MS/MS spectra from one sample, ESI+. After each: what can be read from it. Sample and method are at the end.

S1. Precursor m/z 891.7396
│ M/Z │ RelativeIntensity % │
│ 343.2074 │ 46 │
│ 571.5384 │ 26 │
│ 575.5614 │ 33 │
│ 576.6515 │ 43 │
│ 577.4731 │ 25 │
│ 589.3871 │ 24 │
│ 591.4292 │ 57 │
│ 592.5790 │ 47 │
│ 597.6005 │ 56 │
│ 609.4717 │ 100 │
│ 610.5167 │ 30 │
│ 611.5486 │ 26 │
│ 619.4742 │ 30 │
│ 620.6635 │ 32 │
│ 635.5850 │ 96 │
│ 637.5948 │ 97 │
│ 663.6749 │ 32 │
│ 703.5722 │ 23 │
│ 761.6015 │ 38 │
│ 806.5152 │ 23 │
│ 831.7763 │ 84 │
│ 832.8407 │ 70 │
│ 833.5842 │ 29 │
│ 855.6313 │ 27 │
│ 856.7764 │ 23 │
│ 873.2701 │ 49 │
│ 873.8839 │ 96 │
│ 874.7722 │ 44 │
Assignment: Best ion formula, uncertain: C53H99N2O8+. This ion alone may not settle the call. Eluted at 1520 s.

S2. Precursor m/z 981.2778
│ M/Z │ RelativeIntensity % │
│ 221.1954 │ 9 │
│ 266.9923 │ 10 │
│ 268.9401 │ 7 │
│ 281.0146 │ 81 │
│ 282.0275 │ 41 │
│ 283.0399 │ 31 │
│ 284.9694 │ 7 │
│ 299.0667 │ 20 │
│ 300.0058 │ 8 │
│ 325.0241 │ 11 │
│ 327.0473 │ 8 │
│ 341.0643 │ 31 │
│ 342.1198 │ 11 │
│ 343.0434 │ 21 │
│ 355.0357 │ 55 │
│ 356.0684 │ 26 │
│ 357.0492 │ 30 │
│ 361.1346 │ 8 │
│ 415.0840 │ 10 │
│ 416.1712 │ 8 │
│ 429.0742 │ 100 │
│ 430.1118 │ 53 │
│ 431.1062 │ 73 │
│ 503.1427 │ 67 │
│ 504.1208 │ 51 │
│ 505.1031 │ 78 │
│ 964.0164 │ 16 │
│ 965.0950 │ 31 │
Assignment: Likely siloxane background ion. A better scan would help confirm this. Estimated probability 0.93. Eluted at 1488 s.

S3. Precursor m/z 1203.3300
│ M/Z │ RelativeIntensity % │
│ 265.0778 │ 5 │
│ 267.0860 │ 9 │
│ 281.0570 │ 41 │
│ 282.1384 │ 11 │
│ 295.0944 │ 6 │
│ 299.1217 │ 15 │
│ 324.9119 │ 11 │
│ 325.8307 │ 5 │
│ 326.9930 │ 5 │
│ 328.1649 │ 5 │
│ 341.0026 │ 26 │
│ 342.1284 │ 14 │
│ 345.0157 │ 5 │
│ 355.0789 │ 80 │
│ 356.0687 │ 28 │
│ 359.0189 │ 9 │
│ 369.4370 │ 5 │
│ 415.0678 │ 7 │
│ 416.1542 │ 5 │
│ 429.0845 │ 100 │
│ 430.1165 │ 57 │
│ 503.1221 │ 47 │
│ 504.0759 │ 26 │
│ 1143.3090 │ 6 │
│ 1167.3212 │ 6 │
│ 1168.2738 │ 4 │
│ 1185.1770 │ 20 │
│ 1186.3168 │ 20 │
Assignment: Likely siloxane background ion. A better scan would help confirm this. Estimated probability 0.86. Eluted at 1558 s.

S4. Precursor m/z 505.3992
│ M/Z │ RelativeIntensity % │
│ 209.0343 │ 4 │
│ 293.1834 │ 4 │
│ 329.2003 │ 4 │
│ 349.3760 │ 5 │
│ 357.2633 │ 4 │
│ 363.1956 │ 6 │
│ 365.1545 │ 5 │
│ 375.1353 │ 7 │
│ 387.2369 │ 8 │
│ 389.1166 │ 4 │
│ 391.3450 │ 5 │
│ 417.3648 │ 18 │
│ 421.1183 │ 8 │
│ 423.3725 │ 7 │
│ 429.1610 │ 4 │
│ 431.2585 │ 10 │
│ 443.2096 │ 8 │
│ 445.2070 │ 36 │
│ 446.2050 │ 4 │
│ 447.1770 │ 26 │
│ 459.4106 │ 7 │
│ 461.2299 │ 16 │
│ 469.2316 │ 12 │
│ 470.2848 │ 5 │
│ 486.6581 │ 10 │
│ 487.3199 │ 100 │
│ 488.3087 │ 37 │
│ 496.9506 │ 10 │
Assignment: Best ion formula, uncertain: C30H53N2O4+. A better scan would help confirm this. Much of the strong signal is not assigned to this ion. Eluted at 2025 s.

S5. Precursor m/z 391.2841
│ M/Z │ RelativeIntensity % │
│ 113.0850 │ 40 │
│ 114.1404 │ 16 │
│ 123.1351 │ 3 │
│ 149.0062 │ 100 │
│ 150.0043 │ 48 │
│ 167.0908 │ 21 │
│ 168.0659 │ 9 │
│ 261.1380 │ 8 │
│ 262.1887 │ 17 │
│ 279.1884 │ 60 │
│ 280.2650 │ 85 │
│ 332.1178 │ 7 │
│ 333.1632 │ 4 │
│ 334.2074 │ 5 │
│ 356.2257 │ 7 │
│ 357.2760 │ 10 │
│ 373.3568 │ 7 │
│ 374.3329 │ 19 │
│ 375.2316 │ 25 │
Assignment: Best ion formula, uncertain: C24H39O4+. A better scan would help confirm this. Much of the strong signal is not assigned to this ion. Eluted at 1587 s.

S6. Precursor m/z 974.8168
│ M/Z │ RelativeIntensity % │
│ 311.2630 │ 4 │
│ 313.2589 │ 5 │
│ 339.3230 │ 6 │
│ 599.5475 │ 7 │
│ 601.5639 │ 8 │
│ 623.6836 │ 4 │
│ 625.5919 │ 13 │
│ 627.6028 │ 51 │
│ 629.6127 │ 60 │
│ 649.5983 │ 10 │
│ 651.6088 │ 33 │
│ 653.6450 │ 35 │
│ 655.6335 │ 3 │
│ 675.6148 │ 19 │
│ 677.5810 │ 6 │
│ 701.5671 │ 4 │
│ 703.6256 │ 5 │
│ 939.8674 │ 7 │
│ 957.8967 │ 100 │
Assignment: Best ion formula, uncertain: C63H108NO6+. Eluted at 1653 s.

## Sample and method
Organism or sample type: Homo sapiens
Mass spectrometer: LTQ Orbitrap Velos
Study design: Human hepatocarcinoma cells (Huh7) were infected with Ebola virus or mock-treated and sampled over a 0-72 h time course for lipidomics. The design compares infected cells with time-matched mock controls.
Time: 8 h
Treatment: mock infection (no virus)
Material: hepatocarcinoma cell line cells
Extract: chloroform/methanol lipid phase (MPLEx)
Method: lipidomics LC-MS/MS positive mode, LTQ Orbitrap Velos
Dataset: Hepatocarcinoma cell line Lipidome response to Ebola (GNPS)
